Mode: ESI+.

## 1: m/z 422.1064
peaks = [(74.0603, 4, "C3H8NO+"), (84.0445, 5, "C4H6NO+"), (84.0809, 4), (104.1071, 4), (126.0552, 18, "C6H8NO2+"), (138.0552, 8, "C7H8NO2+"), (144.0657, 7, "C6H10NO3+"), (186.0763, 7, "C8H12NO4+"), (203.0527, 6), (204.0871, 9, "C8H14NO5+"), (221.1132, 5), (226.0687, 8), (244.0791, 100), (422.1059, 40, "C14H25KNO11+ (precursor)")]
-> Best ion formula, uncertain: C14H25KNO11+. This ion alone may not settle the call. (p = 0.67). Elutes at 0.4 min.

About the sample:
Species: Mus musculus
MS platform: Q-Exactive
Preparation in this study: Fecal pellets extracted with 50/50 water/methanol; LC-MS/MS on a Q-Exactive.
Setting: In chamber
Genotype: LDLR knockout
Cage: 1
Treatment: intermittent hypoxia (IHH)
Latitude and longitude as deposited: 32.84 N, 117.26 W
Medium: high-fat diet
Extract: 50/50 water/methanol
Dose: 8 weeks
Time: collection 6
Material: feces
Data set: Mouse Fecal Metabolites
